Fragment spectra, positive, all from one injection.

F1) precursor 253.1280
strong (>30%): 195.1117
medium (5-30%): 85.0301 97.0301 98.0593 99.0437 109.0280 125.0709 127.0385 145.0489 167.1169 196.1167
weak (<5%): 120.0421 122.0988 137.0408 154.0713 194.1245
Tentative composition C11H17N4O3+. This scan alone may not settle the call. Retention 24 s.

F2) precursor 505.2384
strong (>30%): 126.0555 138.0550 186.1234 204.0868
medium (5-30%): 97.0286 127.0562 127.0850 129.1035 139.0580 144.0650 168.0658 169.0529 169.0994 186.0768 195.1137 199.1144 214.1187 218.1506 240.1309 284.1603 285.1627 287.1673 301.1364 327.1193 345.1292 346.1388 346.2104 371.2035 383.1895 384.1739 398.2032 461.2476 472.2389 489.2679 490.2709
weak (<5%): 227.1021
Fragments with one fitting formula: 168.0658 C8H10NO3+, 144.0650 C6H10NO3+, 138.0550 C7H8NO2+, 126.0555 C6H8NO2+, 97.0286 C5H5O2+. Retention 36 s.

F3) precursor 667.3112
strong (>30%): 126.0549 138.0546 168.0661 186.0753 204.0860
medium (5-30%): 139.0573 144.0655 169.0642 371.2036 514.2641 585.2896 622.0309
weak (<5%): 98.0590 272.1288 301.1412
Fragments with one fitting formula: 168.0661 C8H10NO3+, 144.0655 C6H10NO3+. Retention 169 s.

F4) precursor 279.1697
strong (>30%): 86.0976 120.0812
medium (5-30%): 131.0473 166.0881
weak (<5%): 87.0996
Tentative composition C15H23N2O3+. This scan alone may not settle the call. Retention 197 s.

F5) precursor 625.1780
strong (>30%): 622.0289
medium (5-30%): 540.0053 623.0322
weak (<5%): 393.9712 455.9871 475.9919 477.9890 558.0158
Ion formula C28H33O16+; adduct and structure open. Some main peaks are unassigned, so the spectrum may be mixed. Retention 239 s.

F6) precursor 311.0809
strong (>30%): 108.0457 156.0767 [C6H10N3O2+ (piece *Nc1cc(OC)nc(OC)n1)]
medium (5-30%): 92.0503 [C6H6N+ (piece *c1ccc(N)cc1)] 110.0572 154.0628 [C8H10O3+•] 155.0680 156.0113 [C6H6NO2S+ (piece *S(=O)(=O)c1ccc(N)cc1)] 157.0813 173.0583 [C9H7N3O+•] 230.0831 311.0818 [precursor]
weak (<5%): 96.0413 149.0134 157.0514 218.0244 245.1066
[M+H]+ of C12H14N4O4S, probably Sulfadimethoxine, COc1cc(NS(=O)(=O)c2ccc(N)cc2)nc(OC)n1. Retention 262 s.
Chance of each structure for C12H14N4O4S [M+H]+: Sulfadimethoxine, COc1cc(NS(=O)(=O)c2ccc(N)cc2)nc(OC)n1: 0.78 | sulphamoprine, COc1cc(OC)nc(NS(=O)(=O)c2ccc(N)cc2)n1: 0.09 | Sulfadoxine, COc1ncnc(NS(=O)(=O)c2ccc(N)cc2)c1OC: 0.05 | other: 0.08

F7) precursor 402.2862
strong (>30%): 286.2012 [C15H28NO4+]
medium (5-30%): 172.1330 [C9H18NO2+] 230.1384 [C11H20NO4+] 287.2041 402.2852 [precursor]
weak (<5%): 158.1163 174.0762 231.1428
Tentatively butyl 3-[bis(3-butoxy-3-oxopropyl)amino]propanoate, CCCCOC(=O)CCN(CCC(=O)OCCCC)CCC(=O)OCCCC (C21H39NO6, [M+H]+). Retention 373 s.
Chance of each structure for C21H39NO6 [M+H]+: butyl 3-[bis(3-butoxy-3-oxopropyl)amino]propanoate, CCCCOC(=O)CCN(CCC(=O)OCCCC)CCC(=O)OCCCC: 0.54 | CC(C)COC(=O)CCN(CCC(=O)OCC(C)C)CCC(=O)OCC(C)C: 0.09 | other: 0.37

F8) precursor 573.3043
strong (>30%): 313.2745 [C19H37O3+]
medium (5-30%): 155.0101 [C3H8O5P+] 314.2772
weak (<5%): 98.9858 173.0210 335.0727 [C9H20O11P+]
Likely the lipid LPI 16:0 (C25H49O12P, [M+H]+). Retention 404 s.

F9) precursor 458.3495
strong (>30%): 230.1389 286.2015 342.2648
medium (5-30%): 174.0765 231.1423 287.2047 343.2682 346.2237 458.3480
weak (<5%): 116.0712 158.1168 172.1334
Tentative formulas, best first: C25H48NO6+ (score 0.12, explains 70%). Retention 442 s.

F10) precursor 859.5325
strong (>30%): 283.0197 599.5033 [C39H67O4+] 600.5064
medium (5-30%): 263.2361 [C18H31O+] 601.5135 856.5027
weak (<5%): 81.0726 109.1007 123.1169 184.0718 245.2294 264.2390 284.0251 337.2728 [C21H37O3+] 573.4894 574.4871 596.4845 857.5129
A weak lead: PI 36:4, C45H79O13P, [M+H]+. Retention 500 s.

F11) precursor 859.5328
strong (>30%): 283.0173 599.5040 600.5076
medium (5-30%): 95.0861 [C7H11+] 263.2365 [C18H31O+] 337.2725 [C19H38NaO3+] 601.5081 856.5060
weak (<5%): 109.1005 123.1143 284.0228 285.0236 573.4895 [C37H65O4+] 574.4850 575.4927 596.4729 802.5309 855.4982 857.5011
C43H81NaO13P+; most likely C43H81O13P as [M+Na]+. No structure assigned. This scan alone may not settle the call. Retention 504 s.

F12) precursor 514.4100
strong (>30%): 230.1379 [C11H20NO4+] 342.2636 [C19H36NO4+] 398.3268 [C23H44NO4+]
medium (5-30%): 174.0773 286.2007 [C15H28NO4+] 343.2675 399.3351 402.2870 [C21H40NO6+] 514.4094 [precursor]
weak (<5%): 231.1395 287.2003 344.2707 400.3311
Tentative composition C29H56NO6+. Retention 510 s.

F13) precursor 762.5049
strong (>30%): 457.2328 [C21H39NaO7P+]
medium (5-30%): 120.9654 337.2753 [C21H37O3+] 426.2387 [C20H38NNaO5P+] 458.2365 762.5051 [precursor]
weak (<5%): 184.0734 195.0029 306.2778 328.2621 338.2763 377.2642 427.2387 439.2188 459.2380
C41H74NNaO8P+; most likely C41H74NO8P as [M+Na]+. No structure assigned. Retention 536 s.
Chance of each structure for C41H74NO8P [M+Na]+: LNAPE 18:2/N-18:2, CCCCCC=CCC=CCCCCCCCC(=O)NCCOP(=O)(O)OCC(O)COC(=O)CCCCCCCC=CCC=CCCCCC: 0.30 | other: 0.70

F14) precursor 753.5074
strong (>30%): 337.2726 [C21H37O3+]
medium (5-30%): 184.0751 306.2779 338.2756 597.4777 599.4993 735.4961 [C42H72O8P+ (loss of H2O)] 736.5097
weak (<5%): 211.0395 [C13H7O3+]
Tentative composition C42H74O9P+. Retention 551 s.

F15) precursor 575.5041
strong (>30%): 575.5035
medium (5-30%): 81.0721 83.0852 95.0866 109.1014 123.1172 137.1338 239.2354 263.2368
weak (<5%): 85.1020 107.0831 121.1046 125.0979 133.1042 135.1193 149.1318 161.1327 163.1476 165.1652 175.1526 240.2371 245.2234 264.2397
Fragments with one fitting formula: 163.1476 C12H19+, 161.1327 C12H17+, 123.1172 C9H15+, 109.1014 C8H13+, 85.1020 C6H13+, 83.0852 C6H11+. Retention 563 s.

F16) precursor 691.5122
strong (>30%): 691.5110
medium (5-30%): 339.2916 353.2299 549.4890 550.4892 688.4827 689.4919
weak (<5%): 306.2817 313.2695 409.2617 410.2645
Tentative composition C39H72NaO8+. This scan alone may not settle the call. Retention 566 s.

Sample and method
Source given for the study: food metagenome
MS platform: maXis
Study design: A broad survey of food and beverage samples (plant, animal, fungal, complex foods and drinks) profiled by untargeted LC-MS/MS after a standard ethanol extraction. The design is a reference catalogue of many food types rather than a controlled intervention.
Setting: solid material, frozen
Method: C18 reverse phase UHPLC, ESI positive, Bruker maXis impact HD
Food category: food_source_plant
Material: Milk_almond_flavored
Extract: ethanol-water (19:1)
Data set: GFOP - Food - Beverage - Data set 1
